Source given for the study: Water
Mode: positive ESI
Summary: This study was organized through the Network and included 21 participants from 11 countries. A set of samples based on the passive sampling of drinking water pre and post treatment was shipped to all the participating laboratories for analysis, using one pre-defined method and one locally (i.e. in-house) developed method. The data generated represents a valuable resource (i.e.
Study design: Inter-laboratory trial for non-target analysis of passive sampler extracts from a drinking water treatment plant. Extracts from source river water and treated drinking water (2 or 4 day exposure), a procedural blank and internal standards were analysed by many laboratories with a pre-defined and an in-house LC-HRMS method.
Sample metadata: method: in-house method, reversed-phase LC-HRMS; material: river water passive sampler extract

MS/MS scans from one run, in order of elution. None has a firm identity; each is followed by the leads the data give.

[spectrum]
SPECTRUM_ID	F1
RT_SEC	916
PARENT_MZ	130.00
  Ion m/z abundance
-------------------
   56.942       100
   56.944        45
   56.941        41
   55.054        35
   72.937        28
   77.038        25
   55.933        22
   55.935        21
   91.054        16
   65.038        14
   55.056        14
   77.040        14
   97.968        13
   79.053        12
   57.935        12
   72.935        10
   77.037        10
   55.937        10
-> Formula: undetermined. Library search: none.

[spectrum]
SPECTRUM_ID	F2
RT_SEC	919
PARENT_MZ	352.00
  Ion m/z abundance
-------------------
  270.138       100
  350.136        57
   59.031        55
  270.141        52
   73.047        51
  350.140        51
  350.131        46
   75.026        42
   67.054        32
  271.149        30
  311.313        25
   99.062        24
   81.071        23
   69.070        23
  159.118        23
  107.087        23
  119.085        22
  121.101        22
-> Fragments with one fitting formula: 121.101 C9H13+, 69.070 C5H9+. Formula: undetermined. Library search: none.

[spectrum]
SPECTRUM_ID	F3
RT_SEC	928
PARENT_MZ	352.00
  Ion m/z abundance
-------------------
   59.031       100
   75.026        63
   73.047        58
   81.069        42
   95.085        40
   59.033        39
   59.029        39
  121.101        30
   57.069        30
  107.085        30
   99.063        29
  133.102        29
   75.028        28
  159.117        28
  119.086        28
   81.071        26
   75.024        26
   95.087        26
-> Fragments with one fitting formula: 121.101 C9H13+, 119.086 C9H11+, 57.069 C4H9+. Formula: undetermined. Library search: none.

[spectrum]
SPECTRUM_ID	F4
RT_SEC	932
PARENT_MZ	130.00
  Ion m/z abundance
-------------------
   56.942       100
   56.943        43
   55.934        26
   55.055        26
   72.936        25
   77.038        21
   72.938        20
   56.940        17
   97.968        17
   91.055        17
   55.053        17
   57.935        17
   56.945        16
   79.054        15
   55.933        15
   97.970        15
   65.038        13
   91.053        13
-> Formula: undetermined. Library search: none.

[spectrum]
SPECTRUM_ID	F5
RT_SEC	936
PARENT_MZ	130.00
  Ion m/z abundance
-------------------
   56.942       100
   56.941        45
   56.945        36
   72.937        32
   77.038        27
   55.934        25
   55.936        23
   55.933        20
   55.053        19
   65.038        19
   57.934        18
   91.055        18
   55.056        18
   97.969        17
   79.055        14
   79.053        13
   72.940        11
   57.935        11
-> Formula: undetermined. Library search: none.

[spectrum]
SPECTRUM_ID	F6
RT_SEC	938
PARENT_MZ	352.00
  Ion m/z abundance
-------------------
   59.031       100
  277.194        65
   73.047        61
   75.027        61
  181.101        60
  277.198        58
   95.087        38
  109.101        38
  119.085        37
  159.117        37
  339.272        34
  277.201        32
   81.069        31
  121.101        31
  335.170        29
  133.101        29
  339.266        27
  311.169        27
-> Fragments with one fitting formula: 121.101 C9H13+, 109.101 C8H13+. Formula: undetermined. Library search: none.

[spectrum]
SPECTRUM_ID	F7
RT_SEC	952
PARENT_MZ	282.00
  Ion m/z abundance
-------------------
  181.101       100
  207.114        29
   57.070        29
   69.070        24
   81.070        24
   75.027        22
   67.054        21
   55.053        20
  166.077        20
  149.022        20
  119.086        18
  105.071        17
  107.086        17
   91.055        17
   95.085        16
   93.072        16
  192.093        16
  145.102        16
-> Fragments with one fitting formula: 81.070 C6H9+, 69.070 C5H9+, 67.054 C5H7+, 57.070 C4H9+. Formula: undetermined. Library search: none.

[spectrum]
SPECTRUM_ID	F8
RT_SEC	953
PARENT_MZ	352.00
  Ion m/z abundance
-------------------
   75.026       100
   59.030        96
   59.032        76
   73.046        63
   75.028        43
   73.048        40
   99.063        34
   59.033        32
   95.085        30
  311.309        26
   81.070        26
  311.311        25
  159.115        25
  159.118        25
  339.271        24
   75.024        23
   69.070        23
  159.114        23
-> Fragments with one fitting formula: 81.070 C6H9+, 69.070 C5H9+. Formula: undetermined. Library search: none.

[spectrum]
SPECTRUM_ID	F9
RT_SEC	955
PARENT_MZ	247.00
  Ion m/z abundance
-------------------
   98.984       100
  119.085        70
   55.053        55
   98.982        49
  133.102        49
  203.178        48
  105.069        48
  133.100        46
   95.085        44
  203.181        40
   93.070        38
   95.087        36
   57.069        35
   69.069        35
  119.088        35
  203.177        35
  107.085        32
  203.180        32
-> Formula: undetermined. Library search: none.

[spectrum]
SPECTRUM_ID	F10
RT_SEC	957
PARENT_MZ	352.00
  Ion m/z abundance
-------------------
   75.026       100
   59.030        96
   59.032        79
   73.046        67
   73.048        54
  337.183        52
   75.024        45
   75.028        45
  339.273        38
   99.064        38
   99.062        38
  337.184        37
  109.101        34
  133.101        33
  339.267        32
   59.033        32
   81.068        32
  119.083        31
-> Formula: undetermined. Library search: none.

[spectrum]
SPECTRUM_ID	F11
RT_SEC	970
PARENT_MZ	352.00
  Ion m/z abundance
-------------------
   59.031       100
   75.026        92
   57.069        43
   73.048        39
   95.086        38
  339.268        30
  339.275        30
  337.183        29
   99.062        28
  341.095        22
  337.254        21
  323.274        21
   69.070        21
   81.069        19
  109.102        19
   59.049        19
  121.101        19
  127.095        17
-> Fragments with one fitting formula: 95.086 C7H11+, 69.070 C5H9+, 59.049 C3H7O+. Formula: undetermined. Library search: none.

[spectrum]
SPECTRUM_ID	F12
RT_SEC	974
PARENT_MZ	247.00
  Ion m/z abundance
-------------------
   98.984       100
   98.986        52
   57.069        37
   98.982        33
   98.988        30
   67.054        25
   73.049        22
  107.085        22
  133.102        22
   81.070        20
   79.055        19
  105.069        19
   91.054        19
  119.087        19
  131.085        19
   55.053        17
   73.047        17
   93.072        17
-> Fragments with one fitting formula: 91.054 C7H7+, 67.054 C5H7+. Possible markers: 91.054 (benzyl or tropylium). Formula: undetermined. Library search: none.

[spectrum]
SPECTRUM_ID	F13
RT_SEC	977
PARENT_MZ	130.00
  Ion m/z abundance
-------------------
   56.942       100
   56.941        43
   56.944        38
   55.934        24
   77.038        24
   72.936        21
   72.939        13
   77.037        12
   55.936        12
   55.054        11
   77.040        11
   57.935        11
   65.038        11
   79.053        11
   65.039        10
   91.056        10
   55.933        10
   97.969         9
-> Formula: undetermined. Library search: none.

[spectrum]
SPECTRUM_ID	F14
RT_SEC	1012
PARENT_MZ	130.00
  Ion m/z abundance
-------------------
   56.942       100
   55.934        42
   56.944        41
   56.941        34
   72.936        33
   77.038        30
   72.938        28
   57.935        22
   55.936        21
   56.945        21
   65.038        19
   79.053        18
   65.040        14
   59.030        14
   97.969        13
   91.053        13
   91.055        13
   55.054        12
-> Formula: undetermined. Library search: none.

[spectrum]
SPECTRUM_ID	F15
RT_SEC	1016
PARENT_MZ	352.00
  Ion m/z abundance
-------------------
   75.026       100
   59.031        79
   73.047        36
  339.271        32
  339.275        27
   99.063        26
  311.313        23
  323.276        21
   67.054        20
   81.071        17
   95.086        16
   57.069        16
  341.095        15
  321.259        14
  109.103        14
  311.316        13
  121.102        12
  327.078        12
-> Fragments with one fitting formula: 95.086 C7H11+. Formula: undetermined. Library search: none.

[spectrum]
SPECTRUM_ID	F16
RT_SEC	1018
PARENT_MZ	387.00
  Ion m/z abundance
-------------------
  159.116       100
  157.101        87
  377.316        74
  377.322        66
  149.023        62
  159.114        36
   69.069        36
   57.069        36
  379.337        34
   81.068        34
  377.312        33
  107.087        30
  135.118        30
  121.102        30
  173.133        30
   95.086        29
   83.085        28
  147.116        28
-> Fragments with one fitting formula: 149.023 C8H5O3+, 95.086 C7H11+, 83.085 C6H11+. Possible markers: 149.023 (phthalate). Formula: undetermined. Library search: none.

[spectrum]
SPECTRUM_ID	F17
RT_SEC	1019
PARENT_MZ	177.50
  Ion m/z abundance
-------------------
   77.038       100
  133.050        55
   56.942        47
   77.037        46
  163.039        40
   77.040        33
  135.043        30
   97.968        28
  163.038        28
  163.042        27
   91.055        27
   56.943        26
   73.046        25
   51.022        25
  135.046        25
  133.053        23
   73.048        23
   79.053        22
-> Formula: undetermined. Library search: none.

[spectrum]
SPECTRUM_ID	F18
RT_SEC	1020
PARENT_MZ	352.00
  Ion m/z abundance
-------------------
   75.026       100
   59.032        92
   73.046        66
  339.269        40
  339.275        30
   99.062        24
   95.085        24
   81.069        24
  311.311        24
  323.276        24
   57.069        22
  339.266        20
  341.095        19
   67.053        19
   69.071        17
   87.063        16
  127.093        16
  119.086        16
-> Fragments with one fitting formula: 119.086 C9H11+. Formula: undetermined. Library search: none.

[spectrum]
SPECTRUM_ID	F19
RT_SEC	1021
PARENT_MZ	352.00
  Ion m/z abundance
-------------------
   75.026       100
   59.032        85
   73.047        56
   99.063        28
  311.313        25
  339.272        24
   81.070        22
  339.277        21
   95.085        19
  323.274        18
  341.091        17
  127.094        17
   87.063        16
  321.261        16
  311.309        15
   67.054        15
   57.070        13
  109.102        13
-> Fragments with one fitting formula: 81.070 C6H9+, 57.070 C4H9+. Formula: undetermined. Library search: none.

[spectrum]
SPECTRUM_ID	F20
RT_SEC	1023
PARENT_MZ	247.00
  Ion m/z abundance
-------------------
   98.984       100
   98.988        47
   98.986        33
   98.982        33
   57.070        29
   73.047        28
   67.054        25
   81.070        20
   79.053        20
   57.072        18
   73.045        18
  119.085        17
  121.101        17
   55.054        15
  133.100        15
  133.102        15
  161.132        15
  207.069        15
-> Fragments with one fitting formula: 55.054 C4H7+. Formula: undetermined. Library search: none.

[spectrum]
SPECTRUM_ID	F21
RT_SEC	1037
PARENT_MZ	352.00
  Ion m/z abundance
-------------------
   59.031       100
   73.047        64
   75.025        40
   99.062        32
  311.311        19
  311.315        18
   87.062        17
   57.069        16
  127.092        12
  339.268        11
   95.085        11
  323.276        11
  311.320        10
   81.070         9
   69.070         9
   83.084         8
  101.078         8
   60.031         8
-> Fragments with one fitting formula: 81.070 C6H9+, 69.070 C5H9+, 57.069 C4H9+. Formula: undetermined. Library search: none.

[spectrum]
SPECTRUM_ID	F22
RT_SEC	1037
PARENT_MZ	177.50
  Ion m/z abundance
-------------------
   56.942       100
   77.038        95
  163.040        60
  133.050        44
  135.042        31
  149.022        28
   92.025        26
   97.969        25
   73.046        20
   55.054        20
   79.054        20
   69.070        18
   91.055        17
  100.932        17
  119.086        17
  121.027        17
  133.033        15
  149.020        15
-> Formula: undetermined. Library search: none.

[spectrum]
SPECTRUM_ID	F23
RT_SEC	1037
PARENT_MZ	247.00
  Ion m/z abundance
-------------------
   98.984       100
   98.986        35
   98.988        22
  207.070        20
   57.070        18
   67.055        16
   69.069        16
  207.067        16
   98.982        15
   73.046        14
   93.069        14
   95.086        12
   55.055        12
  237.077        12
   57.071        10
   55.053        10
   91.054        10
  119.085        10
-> Fragments with one fitting formula: 91.054 C7H7+, 67.055 C5H7+. Formula: undetermined. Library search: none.

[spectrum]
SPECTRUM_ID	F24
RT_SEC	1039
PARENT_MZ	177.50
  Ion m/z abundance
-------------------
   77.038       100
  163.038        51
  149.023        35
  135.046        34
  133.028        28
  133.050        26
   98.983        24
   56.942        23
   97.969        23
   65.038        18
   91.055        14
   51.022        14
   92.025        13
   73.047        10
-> Formula: undetermined. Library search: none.

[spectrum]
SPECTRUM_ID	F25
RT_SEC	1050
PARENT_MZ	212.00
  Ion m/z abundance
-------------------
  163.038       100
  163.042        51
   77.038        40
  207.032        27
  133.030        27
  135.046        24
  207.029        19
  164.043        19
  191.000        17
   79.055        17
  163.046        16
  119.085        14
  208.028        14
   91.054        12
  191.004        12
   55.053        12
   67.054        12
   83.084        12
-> Fragments with one fitting formula: 77.038 C6H5+. Formula: undetermined. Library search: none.
